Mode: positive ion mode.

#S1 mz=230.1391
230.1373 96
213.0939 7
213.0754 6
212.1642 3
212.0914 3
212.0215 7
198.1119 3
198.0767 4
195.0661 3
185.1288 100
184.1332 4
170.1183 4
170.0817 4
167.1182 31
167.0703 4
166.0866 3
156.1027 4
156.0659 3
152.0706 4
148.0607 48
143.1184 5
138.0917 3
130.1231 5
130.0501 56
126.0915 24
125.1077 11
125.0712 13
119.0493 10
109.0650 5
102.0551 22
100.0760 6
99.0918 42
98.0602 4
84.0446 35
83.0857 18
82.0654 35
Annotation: By mass alone: 167.1182 C9H15N2O+, 148.0607 C5H10NO4+, 130.1231 C7H16NO+, 130.0501 C5H8NO3+, 126.0915 C7H12NO+, 125.1077 C7H13N2+, 102.0551 C4H8NO2+, 100.0760 C5H10NO+, 99.0918 C5H11N2+, 84.0446 C4H6NO+, 83.0857 C6H11+, 82.0654 C5H8N+. RT 2.0 min.

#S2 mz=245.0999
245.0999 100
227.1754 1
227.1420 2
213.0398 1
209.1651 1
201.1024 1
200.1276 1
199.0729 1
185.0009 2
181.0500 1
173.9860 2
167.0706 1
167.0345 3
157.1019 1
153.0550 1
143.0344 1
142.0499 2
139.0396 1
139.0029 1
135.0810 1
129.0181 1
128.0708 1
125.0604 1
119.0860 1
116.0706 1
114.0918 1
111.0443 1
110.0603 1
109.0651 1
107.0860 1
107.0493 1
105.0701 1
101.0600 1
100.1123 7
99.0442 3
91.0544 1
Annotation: Best ion formula, uncertain: C9H18NaO6+. A better scan would help confirm this. RT 2.1 min.

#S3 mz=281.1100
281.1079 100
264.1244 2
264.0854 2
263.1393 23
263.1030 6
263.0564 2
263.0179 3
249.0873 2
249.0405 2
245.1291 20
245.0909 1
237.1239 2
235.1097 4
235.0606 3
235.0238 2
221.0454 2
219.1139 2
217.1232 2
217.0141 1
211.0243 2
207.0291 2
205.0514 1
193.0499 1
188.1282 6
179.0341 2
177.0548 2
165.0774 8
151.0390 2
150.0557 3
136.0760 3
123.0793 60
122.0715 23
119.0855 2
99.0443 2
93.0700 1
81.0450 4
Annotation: By mass alone: 136.0760 C8H10NO+, 81.0450 C4H5N2+. RT 1.9 min.

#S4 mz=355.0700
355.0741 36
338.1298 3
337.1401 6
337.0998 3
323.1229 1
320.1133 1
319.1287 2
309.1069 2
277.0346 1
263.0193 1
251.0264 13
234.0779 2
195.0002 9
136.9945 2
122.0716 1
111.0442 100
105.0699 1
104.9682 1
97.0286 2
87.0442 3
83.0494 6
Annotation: By mass alone: 111.0442 C6H7O2+, 83.0494 C5H7O+. RT 2.1 min.

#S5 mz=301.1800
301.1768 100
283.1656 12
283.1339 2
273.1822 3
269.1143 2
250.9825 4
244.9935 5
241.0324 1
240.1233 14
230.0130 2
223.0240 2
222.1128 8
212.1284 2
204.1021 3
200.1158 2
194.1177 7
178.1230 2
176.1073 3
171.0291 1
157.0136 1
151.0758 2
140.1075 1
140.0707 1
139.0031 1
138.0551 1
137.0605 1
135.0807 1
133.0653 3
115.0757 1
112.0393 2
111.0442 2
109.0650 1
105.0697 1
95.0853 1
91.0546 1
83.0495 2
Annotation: By mass alone: 151.0758 C9H11O2+, 140.1075 C8H14NO+, 135.0807 C9H11O+, 115.0757 C6H11O2+, 111.0442 C6H7O2+, 109.0650 C7H9O+, 105.0697 C8H9+, 95.0853 C7H11+, 91.0546 C7H7+, 83.0495 C5H7O+. RT 2.0 min.

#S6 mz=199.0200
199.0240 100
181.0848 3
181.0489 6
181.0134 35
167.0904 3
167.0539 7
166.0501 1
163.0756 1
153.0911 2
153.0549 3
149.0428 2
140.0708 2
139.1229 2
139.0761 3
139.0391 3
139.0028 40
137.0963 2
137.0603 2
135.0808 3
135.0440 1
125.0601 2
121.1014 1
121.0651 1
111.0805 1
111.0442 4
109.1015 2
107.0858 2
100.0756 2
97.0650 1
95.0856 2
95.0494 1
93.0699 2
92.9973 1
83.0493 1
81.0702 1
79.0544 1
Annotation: Unassigned. RT 1.9 min.

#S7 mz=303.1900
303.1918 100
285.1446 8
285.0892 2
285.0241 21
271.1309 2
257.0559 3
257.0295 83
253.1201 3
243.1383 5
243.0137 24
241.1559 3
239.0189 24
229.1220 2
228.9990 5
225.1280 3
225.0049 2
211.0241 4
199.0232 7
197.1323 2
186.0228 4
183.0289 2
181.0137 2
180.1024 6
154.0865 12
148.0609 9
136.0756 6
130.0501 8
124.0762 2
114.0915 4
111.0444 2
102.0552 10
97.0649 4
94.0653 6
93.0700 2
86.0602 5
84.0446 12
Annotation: By mass alone: 154.0865 C8H12NO2+, 148.0609 C5H10NO4+, 130.0501 C5H8NO3+, 114.0915 C6H12NO+, 102.0552 C4H8NO2+, 94.0653 C6H8N+, 86.0602 C4H8NO+, 84.0446 C4H6NO+. RT 2.0 min.

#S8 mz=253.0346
253.0348 100 "C11H9O7+ (precursor)"
236.0925 4
235.1463 6
235.1096 24
235.0588 12
235.0242 25 "C11H7O6+"
221.0942 6
217.0988 4
209.0447 4 "C10H9O5+"
208.0377 6
207.1157 5
207.0658 6
207.0292 92 "C10H7O5+"
193.0995 3
193.0488 7
193.0133 11 "C9H5O5+"
191.0341 45 "C10H7O4+"
189.0572 4
183.0291 5 "C8H7O5+"
179.0702 4
179.0340 10 "C9H7O4+"
166.0501 10
165.0550 10 "C9H9O3+"
165.0184 7 "C8H5O4+"
163.0393 5 "C9H7O3+"
151.0754 4
151.0397 5 "C8H7O3+"
147.0804 4
137.0595 3
137.0460 19
137.0237 6 "C7H5O3+"
135.0443 4 "C8H7O2+"
125.0602 3
111.0444 3
107.0493 3
79.0545 3
Annotation: C11H9O7+; most likely C11H8O7 as [M+H]+. No structure assigned. RT 2.0 min.

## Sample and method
Source given for the study: environmental samples
Mass spectrometer: Q Exactive
Run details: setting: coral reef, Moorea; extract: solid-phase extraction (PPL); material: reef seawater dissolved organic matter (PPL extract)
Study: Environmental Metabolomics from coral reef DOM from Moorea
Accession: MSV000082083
